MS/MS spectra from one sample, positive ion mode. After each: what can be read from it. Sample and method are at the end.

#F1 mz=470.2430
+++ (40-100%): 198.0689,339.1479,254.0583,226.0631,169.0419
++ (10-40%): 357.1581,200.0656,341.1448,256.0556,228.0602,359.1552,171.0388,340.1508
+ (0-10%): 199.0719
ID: Peaks explained: 339.1479 C17H24ClN2O3+, 226.0631 C11H13ClNO2+, 198.0689 C10H13ClNO+. Likely formula C23H36ClN3O5 ([M+H]+, ion C23H37ClN3O5+). Confidence 0.82. Eluted at 173 s.

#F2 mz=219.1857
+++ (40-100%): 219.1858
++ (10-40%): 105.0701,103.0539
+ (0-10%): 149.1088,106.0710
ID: Likely formula C14H22N2 ([M+H]+, ion C14H23N2+). Class: Benzene and substituted derivatives. Confidence 0.90. Eluted at 173 s.

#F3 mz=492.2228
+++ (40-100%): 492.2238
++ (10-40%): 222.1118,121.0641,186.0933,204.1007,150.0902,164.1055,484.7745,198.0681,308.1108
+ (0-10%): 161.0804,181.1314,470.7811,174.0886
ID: Likely formula C23H36ClN3O5 ([M+Na]+, ion C23H36ClN3NaO5+). Another ion of the same compound would help confirm this. Confidence 0.73. Eluted at 175 s.

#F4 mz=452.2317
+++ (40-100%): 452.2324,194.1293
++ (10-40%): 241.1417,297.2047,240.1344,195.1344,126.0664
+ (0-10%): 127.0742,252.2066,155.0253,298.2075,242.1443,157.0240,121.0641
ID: Best ion formula, uncertain: C23H35ClN3O4+. Another ion of the same compound would help confirm this. Confidence 0.78. Eluted at 176 s.

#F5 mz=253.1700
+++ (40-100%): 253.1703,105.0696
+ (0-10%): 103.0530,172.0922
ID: Likely formula C17H20N2 ([M+H]+, ion C17H21N2+). Confidence 0.88. Eluted at 176 s.

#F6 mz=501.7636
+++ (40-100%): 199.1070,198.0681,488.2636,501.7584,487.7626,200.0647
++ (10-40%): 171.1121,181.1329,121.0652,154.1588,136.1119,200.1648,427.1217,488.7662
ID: Fragments with one fitting formula: 154.1588 C10H20N+, 136.1119 C9H14N+, 121.0652 C8H9O+. Eluted at 177 s.

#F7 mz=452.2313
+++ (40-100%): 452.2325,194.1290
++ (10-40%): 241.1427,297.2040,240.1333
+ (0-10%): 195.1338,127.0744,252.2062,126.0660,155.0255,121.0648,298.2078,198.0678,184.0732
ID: Best ion formula, uncertain: C23H35ClN3O4+. Another ion of the same compound would help confirm this. Confidence 0.78. Eluted at 177 s.

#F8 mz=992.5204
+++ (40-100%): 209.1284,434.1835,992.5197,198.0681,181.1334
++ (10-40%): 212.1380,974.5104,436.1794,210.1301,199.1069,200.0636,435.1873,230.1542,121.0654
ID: Precursor loses H2O to 974.5104. Fragments with one fitting formula: 121.0654 C8H9O+. Eluted at 177 s.

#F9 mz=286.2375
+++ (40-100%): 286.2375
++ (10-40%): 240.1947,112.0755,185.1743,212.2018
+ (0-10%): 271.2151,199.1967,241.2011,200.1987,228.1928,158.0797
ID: Best ion formula, uncertain: C16H32NO3+. A better scan would help confirm this. Confidence 0.77. Eluted at 183 s.

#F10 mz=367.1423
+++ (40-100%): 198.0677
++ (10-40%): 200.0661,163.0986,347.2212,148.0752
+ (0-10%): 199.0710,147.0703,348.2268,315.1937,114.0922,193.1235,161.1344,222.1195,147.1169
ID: Best ion formula, uncertain: C18H24ClN2O4+. Confidence 0.51. Eluted at 194 s.

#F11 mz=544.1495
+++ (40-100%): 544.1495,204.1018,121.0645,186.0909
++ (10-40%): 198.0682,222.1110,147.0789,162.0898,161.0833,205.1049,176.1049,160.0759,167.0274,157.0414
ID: No confident match or formula. Eluted at 204 s.

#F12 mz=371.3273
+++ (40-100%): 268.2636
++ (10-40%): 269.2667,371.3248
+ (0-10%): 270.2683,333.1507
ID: Best ion formula, uncertain: C21H43N2O3+. Confidence 0.77. Eluted at 225 s.

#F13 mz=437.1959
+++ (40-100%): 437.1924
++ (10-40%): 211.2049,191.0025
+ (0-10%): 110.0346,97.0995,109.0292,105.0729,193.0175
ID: Best ion formula, uncertain: C24H30NaO6+. A better scan would help confirm this. Eluted at 230 s.

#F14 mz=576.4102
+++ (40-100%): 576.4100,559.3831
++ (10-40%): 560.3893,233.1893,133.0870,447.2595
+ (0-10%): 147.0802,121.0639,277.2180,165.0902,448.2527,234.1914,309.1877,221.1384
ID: Fragments: 559.3831 C30H55O9+, 447.2595 C22H39O9+, 233.1893 C16H25O+. Likely Anapoe-X-114, CC(C)(C)CC(C)(C)c1ccc(OCCOCCOCCOCCOCCOCCOCCOCCO)cc1 (C30H54O9, [M+NH4]+). Class: Benzene and substituted derivatives. Confidence 0.72. Eluted at 325 s.
Ranked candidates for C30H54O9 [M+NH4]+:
Anapoe-X-114, CC(C)(C)CC(C)(C)c1ccc(OCCOCCOCCOCCOCCOCCOCCOCCO)cc1: 0.72
CCCCCCCCc1ccc(OCCOCCOCCOCCOCCOCCOCCOCCO)cc1: 0.04
other: 0.24

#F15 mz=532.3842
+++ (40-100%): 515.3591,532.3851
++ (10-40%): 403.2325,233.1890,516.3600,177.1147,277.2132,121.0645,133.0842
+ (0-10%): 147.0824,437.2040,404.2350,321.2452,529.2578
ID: [M+NH4]+ of C28H50O8; best candidate, uncertain: CC(C)(C)CC(C)(C)c1ccc(OCCOCCOCCOCCOCCOCCOCCO)cc1. Another ion of the same compound would help confirm this. Confidence 0.52. Eluted at 327 s.

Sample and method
Organism: Cyanobacteria
MS platform: maXis
Dataset: Cyanobacteria Plate 32 33 34
